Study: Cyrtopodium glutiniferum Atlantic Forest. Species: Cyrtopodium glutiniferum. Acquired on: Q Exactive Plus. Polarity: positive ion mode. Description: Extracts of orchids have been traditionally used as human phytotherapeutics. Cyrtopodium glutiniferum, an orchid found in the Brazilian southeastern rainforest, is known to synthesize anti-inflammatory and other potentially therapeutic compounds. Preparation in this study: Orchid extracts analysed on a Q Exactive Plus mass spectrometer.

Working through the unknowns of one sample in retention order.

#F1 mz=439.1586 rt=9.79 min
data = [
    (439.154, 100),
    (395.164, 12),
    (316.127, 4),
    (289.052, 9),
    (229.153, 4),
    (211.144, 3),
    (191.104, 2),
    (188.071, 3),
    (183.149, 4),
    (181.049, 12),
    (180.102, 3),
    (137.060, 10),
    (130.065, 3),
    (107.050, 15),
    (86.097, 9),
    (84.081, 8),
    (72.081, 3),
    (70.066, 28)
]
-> Small ions: 107.050 C7H7O+, 86.097 C5H12N+, 84.081 C5H10N+, 72.081 C4H10N+. No formula scored well. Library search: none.

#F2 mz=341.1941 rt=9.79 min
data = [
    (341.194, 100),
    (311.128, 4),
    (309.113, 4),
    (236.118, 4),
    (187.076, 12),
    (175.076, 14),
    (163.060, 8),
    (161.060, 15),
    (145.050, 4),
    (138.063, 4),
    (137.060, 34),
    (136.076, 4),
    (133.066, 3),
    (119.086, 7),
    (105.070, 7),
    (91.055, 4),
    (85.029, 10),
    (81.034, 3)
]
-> Ion formula probably C16H30NaO6+. This ion alone may not settle the call. (p = 0.56).
Fragment ions: 81.034: C5H5O+; 85.029: C4H5O2+; 91.055: C7H7+; 105.070: C8H9+; 119.086: C9H11+; 133.066: C9H9O+; 137.060: C8H9O2+; 145.050: C6H9O4+; 161.060: C10H9O2+; 163.060: C6H11O5+; 175.076: C11H11O2+; 341.194: precursor

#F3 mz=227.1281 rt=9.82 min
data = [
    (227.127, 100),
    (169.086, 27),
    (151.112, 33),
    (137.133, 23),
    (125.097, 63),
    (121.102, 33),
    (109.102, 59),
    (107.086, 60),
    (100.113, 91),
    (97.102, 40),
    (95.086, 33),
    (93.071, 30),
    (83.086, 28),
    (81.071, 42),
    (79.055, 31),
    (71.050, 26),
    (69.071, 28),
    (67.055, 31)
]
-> Ion C12H19O4+, likely [M+H]+ of C12H18O4; structure open. (p = 0.81).
Fragment ions: 67.055: C5H7+; 69.071: C5H9+; 71.050: C4H7O+; 79.055: C6H7+; 81.071: C6H9+; 83.086: C6H11+; 93.071: C7H9+; 95.086: C7H11+; 97.102: C7H13+; 107.086: C8H11+; 109.102: C8H13+; 121.102: C9H13+; 125.097: C8H13O+; 137.133: C10H17+; 151.112: C10H15O+; 169.086: C9H13O3+; 227.127: precursor

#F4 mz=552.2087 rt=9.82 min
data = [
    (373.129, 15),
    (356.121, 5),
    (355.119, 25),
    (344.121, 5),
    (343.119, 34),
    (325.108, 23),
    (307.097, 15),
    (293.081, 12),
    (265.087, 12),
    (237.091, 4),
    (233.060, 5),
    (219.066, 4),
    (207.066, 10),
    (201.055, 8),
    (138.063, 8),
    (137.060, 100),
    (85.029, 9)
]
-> [M+NH4]+ of C26H30O12; a weak lead is Aegineoside, COc1cc(C2Oc3c(OC)cc(C=CC(=O)O)cc3C2CO)ccc1OC1OC(CO)C(O)C(O)C1O or something close to it. Likely class: 2-arylbenzofuran flavonoids. (p = 0.51).
Fragment ions: 85.029: C4H5O2+; 137.060: C8H9O2+; 201.055: C12H9O3+; 207.066: C11H11O4+; 219.066: C12H11O4+; 237.091: C16H13O2+; 265.087: C17H13O3+; 325.108: C19H17O5+; 343.119: C19H19O6+; 355.119: C20H19O6+

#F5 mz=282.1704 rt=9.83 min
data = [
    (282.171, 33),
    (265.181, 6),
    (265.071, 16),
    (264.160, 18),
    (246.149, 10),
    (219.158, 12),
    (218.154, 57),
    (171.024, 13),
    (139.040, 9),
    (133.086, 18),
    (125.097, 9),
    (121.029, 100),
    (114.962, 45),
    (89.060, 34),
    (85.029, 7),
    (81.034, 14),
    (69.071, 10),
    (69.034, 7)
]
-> Ion C15H24NO4+, likely [M+H]+ of C15H23NO4; structure open. (p = 0.74).
Fragment ions: 69.034: C4H5O+; 69.071: C5H9+; 81.034: C5H5O+; 85.029: C4H5O2+; 121.029: C7H5O2+; 125.097: C8H13O+; 139.040: C7H7O3+; 218.154: C14H20NO+; 246.149: C15H20NO2+; 264.160: C15H22NO3+; 282.171: precursor
Possible structures for C15H23NO4 [M+H]+ (probability): Cycloheximide, CC1CC(C)C(=O)C(C(O)CC2CC(=O)NC(=O)C2)C1 (0.06); Myxofacycline C, CC(C)CCCCC(=O)c1cc(CCCC(=O)O)no1 (0.04); other (0.90)

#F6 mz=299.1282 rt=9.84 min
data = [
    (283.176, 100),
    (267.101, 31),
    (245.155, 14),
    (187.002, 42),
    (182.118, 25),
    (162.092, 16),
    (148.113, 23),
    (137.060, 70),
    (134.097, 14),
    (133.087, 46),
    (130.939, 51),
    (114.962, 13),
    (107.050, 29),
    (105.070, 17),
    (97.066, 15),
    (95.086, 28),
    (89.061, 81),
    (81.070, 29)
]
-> Small ions: 148.113 C10H14N+, 134.097 C9H12N+, 133.087 C6H13O3+, 107.050 C7H7O+, 105.070 C8H9+, 97.066 C6H9O+, 95.086 C7H11+, 81.070 C6H9+. No formula scored well. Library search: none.

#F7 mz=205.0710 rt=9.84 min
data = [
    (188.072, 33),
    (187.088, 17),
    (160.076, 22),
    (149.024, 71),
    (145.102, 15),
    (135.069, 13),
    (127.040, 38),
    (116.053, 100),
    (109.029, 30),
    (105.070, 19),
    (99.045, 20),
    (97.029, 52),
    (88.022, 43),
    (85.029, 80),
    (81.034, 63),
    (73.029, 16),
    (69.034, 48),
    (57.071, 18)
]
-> Composition C8H13O6+; not identified further.

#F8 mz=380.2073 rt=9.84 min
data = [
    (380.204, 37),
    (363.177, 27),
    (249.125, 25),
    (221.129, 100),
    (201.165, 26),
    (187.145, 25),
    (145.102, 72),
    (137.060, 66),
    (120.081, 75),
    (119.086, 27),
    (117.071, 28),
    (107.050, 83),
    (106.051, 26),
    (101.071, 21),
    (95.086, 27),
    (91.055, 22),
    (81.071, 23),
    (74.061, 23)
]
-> Ion formula probably C20H30NO6+. (p = 0.60).
Fragment ions: 81.071: C6H9+; 91.055: C7H7+; 95.086: C7H11+; 107.050: C7H7O+; 117.071: C9H9+; 119.086: C9H11+; 137.060: C8H9O2+; 145.102: C11H13+; 201.165: C15H21+

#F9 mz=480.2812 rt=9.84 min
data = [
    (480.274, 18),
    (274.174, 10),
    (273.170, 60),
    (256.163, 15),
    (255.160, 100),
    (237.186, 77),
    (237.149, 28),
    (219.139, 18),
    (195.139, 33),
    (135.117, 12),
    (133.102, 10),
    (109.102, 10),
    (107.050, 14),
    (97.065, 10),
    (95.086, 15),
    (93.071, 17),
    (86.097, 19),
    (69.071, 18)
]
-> Candidate ion formulas, none certain: C22H42NO10+ 0.85. Assuming C22H42NO10+: fragment formulas: 273.170 C14H25O5+, 255.160 C14H23O4+, 237.186 C15H25O2+, 237.149 C14H21O3+, 219.139 C14H19O2+, 195.139 C12H19O2+, 135.117 C10H15+, 133.102 C10H13+, 109.102 C8H13+, 107.050 C7H7O+, 97.065 C6H9O+, 95.086 C7H11+, 93.071 C7H9+, 69.071 C5H9+. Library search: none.

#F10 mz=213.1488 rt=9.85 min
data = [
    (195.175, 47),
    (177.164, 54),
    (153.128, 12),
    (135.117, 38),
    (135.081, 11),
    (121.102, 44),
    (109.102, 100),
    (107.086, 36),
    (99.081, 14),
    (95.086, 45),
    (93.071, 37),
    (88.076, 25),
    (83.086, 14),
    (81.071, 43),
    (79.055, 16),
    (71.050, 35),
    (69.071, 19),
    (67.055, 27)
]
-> Ion C12H21O3+, likely [M+H]+ of C12H20O3; structure open. (p = 0.83).
Fragment ions: 67.055: C5H7+; 69.071: C5H9+; 71.050: C4H7O+; 79.055: C6H7+; 81.071: C6H9+; 83.086: C6H11+; 93.071: C7H9+; 95.086: C7H11+; 99.081: C6H11O+; 107.086: C8H11+; 109.102: C8H13+; 121.102: C9H13+; 135.081: C9H11O+; 135.117: C10H15+; 153.128: C10H17O+

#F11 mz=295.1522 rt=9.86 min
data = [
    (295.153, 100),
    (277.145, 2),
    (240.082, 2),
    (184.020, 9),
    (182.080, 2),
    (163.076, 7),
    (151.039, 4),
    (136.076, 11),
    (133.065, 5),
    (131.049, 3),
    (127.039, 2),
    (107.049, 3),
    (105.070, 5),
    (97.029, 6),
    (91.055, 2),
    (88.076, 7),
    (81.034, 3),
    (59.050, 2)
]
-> Composition C14H24NaO5+; not identified further. This ion alone may not settle the call. (p = 0.91).
Fragment ions: 59.050: C3H7O+; 81.034: C5H5O+; 91.055: C7H7+; 97.029: C5H5O2+; 105.070: C8H9+; 107.049: C7H7O+; 127.039: C6H7O3+; 131.049: C9H7O+; 133.065: C9H9O+; 151.039: C8H7O3+; 295.153: precursor

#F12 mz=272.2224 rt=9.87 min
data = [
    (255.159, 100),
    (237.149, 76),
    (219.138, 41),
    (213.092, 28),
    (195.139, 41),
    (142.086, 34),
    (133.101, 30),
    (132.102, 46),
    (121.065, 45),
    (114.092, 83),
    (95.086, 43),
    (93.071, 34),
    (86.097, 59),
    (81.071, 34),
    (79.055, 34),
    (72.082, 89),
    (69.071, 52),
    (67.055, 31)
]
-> Ion formula probably C15H30NO3+. A better scan would help confirm this. (p = 0.81).
Fragment ions: 67.055: C5H7+; 69.071: C5H9+; 79.055: C6H7+; 81.071: C6H9+; 93.071: C7H9+; 95.086: C7H11+; 121.065: C8H9O+; 133.101: C10H13+; 195.139: C12H19O2+

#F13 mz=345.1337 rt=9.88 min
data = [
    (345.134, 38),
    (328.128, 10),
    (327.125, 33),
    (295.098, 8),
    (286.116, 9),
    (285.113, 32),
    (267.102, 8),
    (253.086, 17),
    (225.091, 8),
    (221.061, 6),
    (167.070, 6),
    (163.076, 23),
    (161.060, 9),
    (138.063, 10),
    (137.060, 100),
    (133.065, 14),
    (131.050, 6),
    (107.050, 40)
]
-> Ion C19H21O6+, likely [M+H]+ of C19H20O6; structure open. (p = 0.77).
Fragment ions: 107.050: C7H7O+; 131.050: C9H7O+; 133.065: C9H9O+; 137.060: C8H9O2+; 161.060: C10H9O2+; 163.076: C10H11O2+; 167.070: C9H11O3+; 253.086: C16H13O3+; 267.102: C17H15O3+; 285.113: C17H17O4+; 295.098: C18H15O4+; 345.134: precursor

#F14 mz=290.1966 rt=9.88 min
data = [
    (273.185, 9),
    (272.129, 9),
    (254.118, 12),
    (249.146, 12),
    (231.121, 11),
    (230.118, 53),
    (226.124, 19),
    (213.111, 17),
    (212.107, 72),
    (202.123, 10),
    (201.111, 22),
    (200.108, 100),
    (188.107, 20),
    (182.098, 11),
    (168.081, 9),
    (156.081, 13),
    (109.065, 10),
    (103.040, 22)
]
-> Ion formula probably C14H28NO5+. This ion alone may not settle the call. Some main peaks are unassigned, so the spectrum may be mixed.

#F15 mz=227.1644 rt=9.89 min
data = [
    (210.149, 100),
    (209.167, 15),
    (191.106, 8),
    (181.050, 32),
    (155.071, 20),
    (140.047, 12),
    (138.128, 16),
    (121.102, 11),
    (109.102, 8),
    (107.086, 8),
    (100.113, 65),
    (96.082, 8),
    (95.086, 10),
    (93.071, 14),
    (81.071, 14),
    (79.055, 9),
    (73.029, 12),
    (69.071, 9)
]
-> Composition C13H23O3+; not identified further. A better scan would help confirm this. Some main peaks are unassigned, so the spectrum may be mixed.
